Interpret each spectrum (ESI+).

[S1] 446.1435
small (0-10%) | 89.0601 [C4H9O2+] 132.0513 133.0787 137.0588 [C8H9O2+] 145.0682 147.0450 151.0749 [C9H11O2+] 180.0743 206.0502 209.0427 [C10H9O5+] 221.0732 263.0550 [C13H11O6+] 388.1125
medium (10-40%) | 161.0586 [C10H9O2+] 179.0692 [C10H11O3+] 207.0276 [C10H7O5+] 222.0882 [C12H14O4+•] 245.0434 [C13H9O5+] 338.0697 370.0987 429.1167 [C22H21O9+]
large (40-100%) | 131.0478 [C9H7O+] 162.0659 [C10H10O2+•] 163.0732 205.0486 [C11H9O4+] 337.0688 [C19H13O6+] 369.0937 [C20H17O7+] 387.1050 [C20H19O8+]
ID: Ion C22H24NO9+, likely [M+NH4]+ of C22H20O9; structure open. Class: Coumarinolignans. (p = 1.00). Elutes at 996 s.
Chance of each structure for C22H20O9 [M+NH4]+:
Durantin A, COc1cc(C2Oc3c(OC)cc4ccc(=O)oc4c3OC2COC(C)=O)ccc1O: 11%
COc1cc(C2Oc3c(cc(OC)c4ccc(=O)oc34)OC2COC(C)=O)ccc1O: 5%
not listed: 84%

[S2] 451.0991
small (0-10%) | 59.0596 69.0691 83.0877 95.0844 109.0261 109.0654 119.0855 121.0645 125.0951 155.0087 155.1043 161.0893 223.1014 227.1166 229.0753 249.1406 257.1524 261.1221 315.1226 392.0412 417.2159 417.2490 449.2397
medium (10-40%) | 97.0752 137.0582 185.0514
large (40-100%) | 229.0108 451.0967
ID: Composition C22H20NaO9+; not identified further. This ion alone may not settle the call. Elutes at 998 s.

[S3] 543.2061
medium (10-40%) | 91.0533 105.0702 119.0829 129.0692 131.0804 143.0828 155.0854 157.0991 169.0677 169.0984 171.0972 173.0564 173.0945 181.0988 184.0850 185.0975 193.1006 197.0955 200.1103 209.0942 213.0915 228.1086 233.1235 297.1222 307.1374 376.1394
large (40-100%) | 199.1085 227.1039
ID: Fragments with one fitting formula: 155.0854 C12H11+, 131.0804 C5H11N2O2+, 129.0692 C10H9+, 105.0702 C8H9+, 91.0533 C7H7+. Commonly read as 91.0533 (benzyl or tropylium), though other structures fit. Elutes at 1005 s.

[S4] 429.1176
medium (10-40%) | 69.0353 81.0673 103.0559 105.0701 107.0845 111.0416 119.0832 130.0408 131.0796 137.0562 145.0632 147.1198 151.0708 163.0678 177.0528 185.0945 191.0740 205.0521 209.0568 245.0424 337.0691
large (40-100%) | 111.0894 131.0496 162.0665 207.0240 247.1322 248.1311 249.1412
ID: Best ion formula, uncertain: C22H21O9+. This scan alone may not settle the call. Some main peaks are unassigned, so the spectrum may be mixed. Elutes at 1002 s.

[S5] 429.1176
small (0-10%) | 81.0701 [C6H9+] 119.0506 121.0977 133.0646 [C9H9O+] 209.0455 249.0520 [C16H9O3+] 249.1449 263.0592
medium (10-40%) | 91.0551 103.0534 [C8H7+] 105.0710 124.0530 130.0387 137.0609 145.0635 [C10H9O+] 148.0457 149.0600 [C9H9O2+] 151.0723 161.0588 [C10H9O2+] 163.0673 179.0586 205.0511 207.0253 245.0428 [C13H9O5+] 337.0681 [C19H13O6+]
large (40-100%) | 131.0486 [C9H7O+] 147.0429 [C9H7O2+] 162.0658 [C10H10O2+•]
ID: Tentatively Durantin A, COc1cc(C2Oc3c(OC)cc4ccc(=O)oc4c3OC2COC(C)=O)ccc1O or a related isomer (C22H20O9, [M+H]+). Class: Coumarinolignans. (p = 0.51). Elutes at 995 s.

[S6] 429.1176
small (0-10%) | 132.0524 133.0645 [C9H9O+] 151.0745 [C9H11O2+] 206.0500 206.0902 281.0762 388.1117
medium (10-40%) | 130.0401 [C9H6O+•] 137.0561 145.0655 147.0415 161.0580 [C10H9O2+] 163.0738 [C10H11O2+] 180.0764 [C10H12O3+•] 207.0264 [C10H7O5+] 209.0383 222.0859 [C12H14O4+•] 245.0451 [C13H9O5+] 249.1456 263.0531 [C13H11O6+] 338.0739 369.0932 [C20H17O7+] 387.1054 [C20H19O8+]
large (40-100%) | 131.0493 [C9H7O+] 162.0659 [C10H10O2+•] 179.0685 [C10H11O3+] 205.0489 [C11H9O4+] 337.0684 [C19H13O6+]
ID: Tentatively Durantin A, COc1cc(C2Oc3c(OC)cc4ccc(=O)oc4c3OC2COC(C)=O)ccc1O or a related isomer (C22H20O9, [M+H]+). Class: Coumarinolignans. (p = 0.51). Elutes at 995 s.
Chance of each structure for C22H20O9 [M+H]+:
Durantin A, COc1cc(C2Oc3c(OC)cc4ccc(=O)oc4c3OC2COC(C)=O)ccc1O: 17%
Hyosgerin, COc1cc(C2Oc3c(c(OC)cc4ccc(=O)oc34)OC2COC(C)=O)ccc1O: 8%
COc1cc(C2Oc3c(cc(OC)c4ccc(=O)oc34)OC2COC(C)=O)ccc1O: 4%
not listed: 71%

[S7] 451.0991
medium (10-40%) | 55.0183 [C3H3O+] 57.0694 [C4H9+] 69.0708 [C5H9+] 83.0503 92.0566 95.0454 [C4H8NaO+] 111.1012 146.0705 147.0753 163.0708 168.0494 171.0982 199.1095
large (40-100%) | 71.0488 [C4H7O+] 80.0534 91.0603 95.0826 97.0750 105.0689 [C8H9+] 107.0481 [C7H7O+] 107.0822 109.0625 [C5H10NaO+] 123.0767 [C6H12NaO+] 143.0820 145.1006 [C11H13+] 147.1159 [C11H15+] 149.0983 161.0931
ID: Ion C22H20NaO9+, likely [M+Na]+ of C22H20O9; structure open. This ion alone may not settle the call. (p = 0.74). Elutes at 999 s.

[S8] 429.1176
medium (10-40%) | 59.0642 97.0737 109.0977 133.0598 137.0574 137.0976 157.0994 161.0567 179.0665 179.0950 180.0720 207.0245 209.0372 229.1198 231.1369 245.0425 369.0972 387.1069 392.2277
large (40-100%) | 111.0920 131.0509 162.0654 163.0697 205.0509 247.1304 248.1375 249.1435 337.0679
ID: Composition C22H21O9+; not identified further. This scan alone may not settle the call. Some main peaks are unassigned, so the spectrum may be mixed. Elutes at 1002 s.

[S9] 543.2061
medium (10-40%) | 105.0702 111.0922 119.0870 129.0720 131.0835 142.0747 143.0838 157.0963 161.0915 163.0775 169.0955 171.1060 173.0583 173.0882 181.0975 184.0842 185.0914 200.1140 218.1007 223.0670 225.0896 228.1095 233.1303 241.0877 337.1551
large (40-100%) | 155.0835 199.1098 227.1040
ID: Fragments with one fitting formula: 111.0922 C6H11N2+, 105.0702 C8H9+. Elutes at 1007 s.

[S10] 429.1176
medium (10-40%) | 91.0525 [C7H7+] 102.0470 [C8H6+•] 103.0535 [C8H7+] 105.0687 [C8H9+] 119.0478 [C8H7O+] 119.0777 124.0508 [C7H8O2+•] 130.0404 [C9H6O+•] 132.0536 133.0240 133.0605 137.0588 [C8H9O2+] 145.0653 [C10H9O+] 146.0411 148.0476 149.0565 161.0572 163.0361 163.0684 190.0261 [C10H6O4+•] 205.0513 207.0276 [C10H7O5+] 221.0557 249.0501 266.0518
large (40-100%) | 131.0493 [C9H7O+] 147.0425 [C9H7O2+] 162.0670 [C10H10O2+•]
ID: Tentatively Durantin A, COc1cc(C2Oc3c(OC)cc4ccc(=O)oc4c3OC2COC(C)=O)ccc1O or a related isomer (C22H20O9, [M+H]+). (p = 0.52). Elutes at 996 s.

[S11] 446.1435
small (0-10%) | 89.0575 132.0523 133.0638 [C9H9O+] 180.0751 209.0436 [C10H9O5+] 219.0279 [C11H7O5+] 222.0852 250.0580 263.0550 [C13H11O6+] 309.0694 369.0963 [C20H17O7+]
medium (10-40%) | 119.0486 [C8H7O+] 130.0408 [C9H6O+•] 137.0589 [C8H9O2+] 145.0639 [C10H9O+] 147.0430 [C9H7O2+] 151.0743 [C9H11O2+] 161.0585 [C10H9O2+] 163.0720 179.0673 205.0484 [C11H9O4+] 207.0286 [C10H7O5+] 245.0423 [C13H9O5+] 338.0715 387.1053 [C20H19O8+]
large (40-100%) | 131.0478 [C9H7O+] 162.0667 [C10H10O2+•] 337.0685 [C19H13O6+]
ID: Ion C22H24NO9+, likely [M+NH4]+ of C22H20O9; structure open. Class: Coumarinolignans. (p = 0.97). Elutes at 996 s.
Chance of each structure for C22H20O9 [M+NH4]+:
Durantin A, COc1cc(C2Oc3c(OC)cc4ccc(=O)oc4c3OC2COC(C)=O)ccc1O: 11%
COc1cc(C2Oc3c(cc(OC)c4ccc(=O)oc34)OC2COC(C)=O)ccc1O: 5%
not listed: 84%

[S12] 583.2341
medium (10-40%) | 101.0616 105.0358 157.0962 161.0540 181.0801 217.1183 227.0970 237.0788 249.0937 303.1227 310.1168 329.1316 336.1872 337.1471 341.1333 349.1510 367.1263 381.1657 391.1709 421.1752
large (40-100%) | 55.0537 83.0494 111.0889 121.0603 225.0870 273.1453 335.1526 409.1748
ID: Fragments with one fitting formula: 83.0494 C5H7O+, 55.0537 C4H7+. Elutes at 1008 s.

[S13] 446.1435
small (0-10%) | 150.0649 180.0699
medium (10-40%) | 91.0538 [C7H7+] 102.0464 [C8H6+•] 103.0545 [C8H7+] 105.0685 [C8H9+] 119.0480 [C8H7O+] 132.0518 133.0616 137.0583 [C8H9O2+] 145.0644 [C10H9O+] 151.0737 [C9H11O2+] 161.0542 163.0365 163.0692 179.0325 [C9H7O4+] 179.0674 205.0468 207.0277 [C10H7O5+] 209.0434 [C10H9O5+] 221.0571 [C15H9O2+] 245.0402 249.0528 [C16H9O3+] 337.0688 [C19H13O6+]
large (40-100%) | 130.0403 [C9H6O+•] 131.0482 [C9H7O+] 147.0429 [C9H7O2+] 162.0666 [C10H10O2+•]
ID: Tentatively Durantin A, COc1cc(C2Oc3c(OC)cc4ccc(=O)oc4c3OC2COC(C)=O)ccc1O or a related isomer (C22H20O9, [M+NH4]+). Class: Coumarinolignans. (p = 0.52). Elutes at 997 s.
Chance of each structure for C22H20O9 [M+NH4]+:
Durantin A, COc1cc(C2Oc3c(OC)cc4ccc(=O)oc4c3OC2COC(C)=O)ccc1O: 26%
COc1cc(C2Oc3c(cc(OC)c4ccc(=O)oc34)OC2COC(C)=O)ccc1O: 6%
Hyosgerin, COc1cc(C2Oc3c(c(OC)cc4ccc(=O)oc34)OC2COC(C)=O)ccc1O: 5%
not listed: 63%

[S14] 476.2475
small (0-10%) | 57.0332 [C3H5O+] 72.0532 75.0443 [C3H7O2+] 83.0485 [C5H7O+] 86.0305 87.0415 97.0300 97.0744 109.0657 109.0992 111.0465 111.0901 130.0579 149.0538 151.1118 [C10H15O+] 181.0655 209.0846 227.1063 [C15H15O2+] 233.1590 236.0963 248.1342
medium (10-40%) | 127.0397 147.0629 164.0898 [C6H14NO4+] 476.2523 [C22H38NO10+ (precursor)]
large (40-100%) | 71.0501 85.0278 [C4H5O2+] 129.0533 [C6H9O3+]
ID: Ion C22H38NO10+, likely [M+NH4]+ of C22H34O10; structure open. This scan alone may not settle the call. (p = 0.73). Elutes at 997 s.
Chance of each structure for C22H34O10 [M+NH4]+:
CC(C)c1ccc(COC2OC(COC3OC(C)C(O)C(O)C3O)C(O)C(O)C2O)cc1: 8%
Cc1ccc(C(C)C)cc1OC1OC(COC2OC(C)C(O)C(O)C2O)C(O)C(O)C1O: 3%
not listed: 89%

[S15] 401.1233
small (0-10%) | 162.0606 208.0342
medium (10-40%) | 77.0396 79.0550 [C6H7+] 91.0547 [C7H7+] 103.0533 [C8H7+] 105.0326 [C7H5O+] 115.0530 [C9H7+] 116.0617 [C9H8+•] 120.0525 123.0411 131.0475 [C9H7O+] 134.0669 137.0589 [C8H9O2+] 148.0502 [C9H8O2+•] 151.0742 [C9H11O2+] 161.0574 163.0379 [C9H7O3+] 163.0671 180.0638
large (40-100%) | 105.0694 [C8H9+] 119.0482 [C8H7O+] 133.0268 [C8H5O2+] 133.0601 147.0420 165.0527 [C9H9O3+] 179.0657 194.0919 [C11H14O3+•]
ID: Ion C21H21O8+, likely [M+H]+ of C21H20O8; structure open. (p = 0.96). Elutes at 995 s.

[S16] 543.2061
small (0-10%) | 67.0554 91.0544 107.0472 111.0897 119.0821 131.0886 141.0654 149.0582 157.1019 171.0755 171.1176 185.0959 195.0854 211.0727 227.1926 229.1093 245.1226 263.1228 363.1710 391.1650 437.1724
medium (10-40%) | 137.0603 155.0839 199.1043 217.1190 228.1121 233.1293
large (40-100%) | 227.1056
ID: Fragments with one fitting formula: 137.0603 C8H9O2+, 91.0544 C7H7+. Elutes at 1004 s.

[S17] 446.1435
medium (10-40%) | 55.0576 91.0528 [C7H7+] 102.0479 103.0538 [C8H7+] 105.0700 [C8H9+] 119.0481 [C8H7O+] 124.0552 132.0544 133.0598 137.0588 [C8H9O2+] 145.0630 [C10H9O+] 145.0899 149.0555 151.0742 [C9H11O2+] 161.0608 163.0347 163.0685 179.0287 179.0687 [C10H11O3+] 205.0479 [C11H9O4+] 207.0264 [C10H7O5+] 245.0428 [C13H9O5+] 249.0520 [C16H9O3+] 337.0713 [C19H13O6+]
large (40-100%) | 130.0397 [C9H6O+•] 131.0485 [C9H7O+] 147.0431 [C9H7O2+] 162.0660 [C10H10O2+•]
ID: Tentatively Durantin A, COc1cc(C2Oc3c(OC)cc4ccc(=O)oc4c3OC2COC(C)=O)ccc1O or a related isomer (C22H20O9, [M+NH4]+). (p = 0.52). Elutes at 1002 s.
Chance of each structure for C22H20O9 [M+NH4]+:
Durantin A, COc1cc(C2Oc3c(OC)cc4ccc(=O)oc4c3OC2COC(C)=O)ccc1O: 26%
COc1cc(C2Oc3c(cc(OC)c4ccc(=O)oc34)OC2COC(C)=O)ccc1O: 6%
Hyosgerin, COc1cc(C2Oc3c(c(OC)cc4ccc(=O)oc34)OC2COC(C)=O)ccc1O: 5%
not listed: 63%

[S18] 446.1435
small (0-10%) | 97.0766 132.0532 147.0454 164.0787 177.1105 [C8H17O4+] 180.0749 209.0462 246.0422 263.0544 [C13H11O6+] 339.0750 388.1084
medium (10-40%) | 89.0591 [C4H9O2+] 133.0795 161.0609 207.0306 222.0892 [C15H12NO+] 245.0415 [C13H9O5+] 338.0697 370.1024 [C20H18O7+•] 429.1179 [C22H21O9+]
large (40-100%) | 131.0490 [C9H7O+] 162.0666 [C10H10O2+•] 163.0748 [C10H11O2+] 179.0682 [C10H11O3+] 205.0479 [C11H9O4+] 337.0688 [C19H13O6+] 369.0947 [C20H17O7+] 387.1028 [C20H19O8+]
ID: Ion C22H24NO9+, likely [M+NH4]+ of C22H20O9; structure open. (p = 0.99). Elutes at 1001 s.
Chance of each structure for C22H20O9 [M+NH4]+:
Durantin A, COc1cc(C2Oc3c(OC)cc4ccc(=O)oc4c3OC2COC(C)=O)ccc1O: 11%
COc1cc(C2Oc3c(cc(OC)c4ccc(=O)oc34)OC2COC(C)=O)ccc1O: 5%
not listed: 84%

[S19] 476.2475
small (0-10%) | 55.0561 61.0268 67.0530 [C5H7+] 72.0532 86.0301 93.0703 [C7H9+] 97.0806 99.0430 [C5H7O2+] 109.0975 125.1065 129.0585 133.0691 133.0961 135.0428 [C8H7O2+] 135.0748 139.0712 145.0982 163.1157 257.0825
medium (10-40%) | 83.0488 [C5H7O+] 91.0534 [C7H7+] 103.0537 [C8H7+] 107.0820 109.0670 111.0896
large (40-100%) | 57.0351 71.0495 [C4H7O+] 85.0288 [C4H5O2+]
ID: Ion C22H38NO10+, likely [M+NH4]+ of C22H34O10; structure open. (p = 0.79). Elutes at 998 s.
Chance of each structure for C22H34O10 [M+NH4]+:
CC(C)c1ccc(COC2OC(COC3OC(C)C(O)C(O)C3O)C(O)C(O)C2O)cc1: 9%
Cc1ccc(C(C)C)cc1OC1OC(COC2OC(C)C(O)C(O)C2O)C(O)C(O)C1O: 4%
not listed: 87%

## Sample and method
Organism or sample type: Sarcandra hainanensis
Mass spectrometer: 6520B Q-TOF LC/MS
Preparation in this study: Plant extract analysed by UPLC-MS/MS on an Agilent 6520B Q-TOF in positive mode, with separate acquisitions for precursor ranges 200-400, 400-600 and 600-1000.
Sample metadata: material: plant extract
Data set: UPLC-MS/MS data of Sarcandra hainanensis extract
